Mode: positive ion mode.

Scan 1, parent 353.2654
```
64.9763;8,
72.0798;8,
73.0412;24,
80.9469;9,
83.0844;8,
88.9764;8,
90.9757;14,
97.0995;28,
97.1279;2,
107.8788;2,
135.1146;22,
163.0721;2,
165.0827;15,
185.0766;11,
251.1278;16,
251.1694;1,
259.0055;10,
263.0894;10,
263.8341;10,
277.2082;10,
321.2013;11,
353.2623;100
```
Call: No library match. No formula scored well. Low-mass fragments fit 83.0844 C6H11+, 72.0798 C4H10N+.

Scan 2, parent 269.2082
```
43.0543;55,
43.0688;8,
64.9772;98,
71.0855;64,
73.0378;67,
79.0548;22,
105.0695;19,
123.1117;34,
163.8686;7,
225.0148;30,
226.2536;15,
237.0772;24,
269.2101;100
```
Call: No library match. No formula scored well. Low-mass fragments fit 71.0855 C5H11+, 43.0543 C3H7+.

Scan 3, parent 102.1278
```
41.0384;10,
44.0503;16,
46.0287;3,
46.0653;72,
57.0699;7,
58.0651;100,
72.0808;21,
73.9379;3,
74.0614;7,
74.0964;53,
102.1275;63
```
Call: Likely Triethylamine, CCN(CC)CC (C6H15N, [M+H]+). Likely class: Organonitrogen compounds.
Possible structures for C6H15N [M+H]+ (probability): Triethylamine, CCN(CC)CC (0.80) | none of these (0.20)
Assigned peaks: 41.0384: C3H5+ | 44.0503: C2H6N+ | 46.0653: C2H8N+ | 57.0699: C4H9+ | 58.0651: C3H8N+ | 72.0808: C4H10N+ | 74.0964: C4H12N+ | 102.1275: C6H16N+ precursor

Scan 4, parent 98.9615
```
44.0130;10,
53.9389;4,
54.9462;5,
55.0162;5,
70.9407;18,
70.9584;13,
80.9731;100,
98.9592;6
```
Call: Likely inorganic or metal-containing ion.

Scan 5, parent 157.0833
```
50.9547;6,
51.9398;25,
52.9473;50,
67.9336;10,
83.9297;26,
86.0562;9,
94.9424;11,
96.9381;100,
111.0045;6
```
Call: Likely inorganic or metal-containing ion.

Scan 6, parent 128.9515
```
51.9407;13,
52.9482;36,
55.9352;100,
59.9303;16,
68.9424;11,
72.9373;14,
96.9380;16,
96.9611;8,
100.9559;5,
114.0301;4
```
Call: Likely inorganic or metal-containing ion.

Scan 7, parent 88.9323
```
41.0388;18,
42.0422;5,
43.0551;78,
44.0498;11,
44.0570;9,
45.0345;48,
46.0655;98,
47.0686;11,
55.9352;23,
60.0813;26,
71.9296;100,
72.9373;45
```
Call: Probably not a sample metabolite as such: iron adduct ion, FeHO2+.

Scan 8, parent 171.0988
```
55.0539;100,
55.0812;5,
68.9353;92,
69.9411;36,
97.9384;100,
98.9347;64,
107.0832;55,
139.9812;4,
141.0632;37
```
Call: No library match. No formula scored well. Precursor loses CH2O2 + H2O to 107.0832.

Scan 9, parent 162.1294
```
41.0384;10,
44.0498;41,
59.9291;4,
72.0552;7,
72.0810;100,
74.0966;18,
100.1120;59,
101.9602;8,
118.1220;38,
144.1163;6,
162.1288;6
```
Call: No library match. No formula scored well. Low-mass fragments fit 100.1120 C6H14N+, 74.0966 C4H12N+, 72.0810 C4H10N+, 44.0498 C2H6N+, 41.0384 C3H5+.

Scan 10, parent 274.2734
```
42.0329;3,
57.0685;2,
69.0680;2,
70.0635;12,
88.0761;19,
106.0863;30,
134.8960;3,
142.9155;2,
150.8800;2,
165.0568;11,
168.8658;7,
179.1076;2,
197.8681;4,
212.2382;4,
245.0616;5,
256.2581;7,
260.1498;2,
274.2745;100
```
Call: Ion C16H36NO2+, likely [M+H]+ of C16H35NO2; structure open.
Possible structures (probability): Lauryldiethanolamine, CCCCCCCCCCCCN(CCO)CCO as [M+H]+ (0.29) | Palmitic acid, CCCCCCCCCCCCCCCC(=O)O as [M+NH4]+ (0.07) | none of these (0.64)
Assigned peaks: 42.0329: C2H4N+ | 88.0761: C4H10NO+ | 106.0863: C4H12NO2+ | 274.2745: C16H36NO2+ precursor

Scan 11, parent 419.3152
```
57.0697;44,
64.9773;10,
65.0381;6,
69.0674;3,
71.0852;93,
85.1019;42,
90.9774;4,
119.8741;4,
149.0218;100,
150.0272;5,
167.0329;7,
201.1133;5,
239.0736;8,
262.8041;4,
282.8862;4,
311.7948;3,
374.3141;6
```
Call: Best ion formula, uncertain: C26H43O4+. The call may need more than this one scan.
Assigned peaks: 57.0697: C4H9+ | 65.0381: C5H5+ | 71.0852: C5H11+ | 85.1019: C6H13+ | 167.0329: C8H7O4+

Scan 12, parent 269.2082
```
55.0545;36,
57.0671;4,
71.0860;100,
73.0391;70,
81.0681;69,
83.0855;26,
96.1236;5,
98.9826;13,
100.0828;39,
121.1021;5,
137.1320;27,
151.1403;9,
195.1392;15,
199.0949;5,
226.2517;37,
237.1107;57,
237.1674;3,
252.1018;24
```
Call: Best ion formula, uncertain: C14H30NaO3+.
Possible structures for C14H30O3 [M+Na]+ (probability): Hydroxycitronellal diethyl acetal, CCOC(CC(C)CCCC(C)(C)O)OCC (0.36) | none of these (0.64)
Assigned peaks: 55.0545: C4H7+ | 71.0860: C5H11+ | 83.0855: C6H11+ | 137.1320: C10H17+

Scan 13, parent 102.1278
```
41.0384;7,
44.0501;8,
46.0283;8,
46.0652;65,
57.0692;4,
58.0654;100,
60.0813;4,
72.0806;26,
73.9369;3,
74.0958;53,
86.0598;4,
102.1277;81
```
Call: Likely Triethylamine, CCN(CC)CC (C6H15N, [M+H]+). Likely class: Organonitrogen compounds.
Possible structures for C6H15N [M+H]+ (probability): Triethylamine, CCN(CC)CC (0.80) | none of these (0.20)
Assigned peaks: 41.0384: C3H5+ | 44.0501: C2H6N+ | 46.0652: C2H8N+ | 57.0692: C4H9+ | 58.0654: C3H8N+ | 72.0806: C4H10N+ | 74.0958: C4H12N+ | 102.1277: C6H16N+ precursor

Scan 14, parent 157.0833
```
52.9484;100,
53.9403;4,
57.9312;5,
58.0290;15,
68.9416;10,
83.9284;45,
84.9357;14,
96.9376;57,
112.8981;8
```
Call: Likely inorganic or metal-containing ion.

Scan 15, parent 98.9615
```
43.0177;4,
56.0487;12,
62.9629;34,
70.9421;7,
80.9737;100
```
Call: Likely inorganic or metal-containing ion.

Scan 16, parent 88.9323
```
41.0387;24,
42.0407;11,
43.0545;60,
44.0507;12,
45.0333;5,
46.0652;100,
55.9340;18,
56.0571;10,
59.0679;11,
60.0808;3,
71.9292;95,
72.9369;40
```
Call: Probably not a sample metabolite as such: iron adduct ion, FeHO2+.

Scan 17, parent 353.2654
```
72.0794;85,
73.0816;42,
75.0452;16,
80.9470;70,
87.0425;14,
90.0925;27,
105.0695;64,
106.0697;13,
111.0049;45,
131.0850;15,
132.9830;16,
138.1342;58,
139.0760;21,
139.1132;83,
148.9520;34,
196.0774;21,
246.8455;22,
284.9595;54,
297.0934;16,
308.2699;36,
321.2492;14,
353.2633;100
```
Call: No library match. No formula scored well. Low-mass fragments fit 139.0760 C8H11O2+, 131.0850 C10H11+, 105.0695 C8H9+.

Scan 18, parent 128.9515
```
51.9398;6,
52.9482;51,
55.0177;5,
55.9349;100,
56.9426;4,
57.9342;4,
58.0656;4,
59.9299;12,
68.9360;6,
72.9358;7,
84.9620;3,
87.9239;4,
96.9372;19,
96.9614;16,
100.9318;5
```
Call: Likely inorganic or metal-containing ion.

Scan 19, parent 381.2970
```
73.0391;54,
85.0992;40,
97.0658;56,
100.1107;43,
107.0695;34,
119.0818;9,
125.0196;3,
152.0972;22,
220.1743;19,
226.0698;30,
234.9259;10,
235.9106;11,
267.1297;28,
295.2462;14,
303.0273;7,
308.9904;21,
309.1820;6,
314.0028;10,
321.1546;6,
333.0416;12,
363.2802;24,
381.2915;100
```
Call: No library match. No formula scored well. Low-mass fragments fit 107.0695 C4H11O3+, 73.0391 C2H5N2O+.

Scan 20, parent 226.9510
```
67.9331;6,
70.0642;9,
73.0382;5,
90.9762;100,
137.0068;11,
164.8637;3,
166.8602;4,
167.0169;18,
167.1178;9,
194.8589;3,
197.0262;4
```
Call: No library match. No formula scored well.

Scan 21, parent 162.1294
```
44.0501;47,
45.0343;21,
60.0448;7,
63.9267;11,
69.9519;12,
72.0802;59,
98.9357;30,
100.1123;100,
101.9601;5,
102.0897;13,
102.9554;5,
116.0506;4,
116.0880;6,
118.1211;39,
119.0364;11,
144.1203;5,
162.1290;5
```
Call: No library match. No formula scored well. Low-mass fragments fit 100.1123 C6H14N+, 72.0802 C4H10N+, 44.0501 C2H6N+.

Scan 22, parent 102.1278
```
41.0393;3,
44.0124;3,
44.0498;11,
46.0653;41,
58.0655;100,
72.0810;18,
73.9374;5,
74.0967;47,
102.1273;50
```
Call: Likely Triethylamine, CCN(CC)CC (C6H15N, [M+H]+). Likely class: Organonitrogen compounds.
Possible structures for C6H15N [M+H]+ (probability): Triethylamine, CCN(CC)CC (0.80) | none of these (0.20)
Assigned peaks: 44.0498: C2H6N+ | 46.0653: C2H8N+ | 58.0655: C3H8N+ | 72.0810: C4H10N+ | 74.0967: C4H12N+ | 102.1273: C6H16N+ precursor

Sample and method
Sample origin: Homo sapiens
MS platform: 6545 Q-TOF LC/MS
Data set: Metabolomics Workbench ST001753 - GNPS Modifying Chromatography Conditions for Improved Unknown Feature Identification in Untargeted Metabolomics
Keywords: GNPS
Accession: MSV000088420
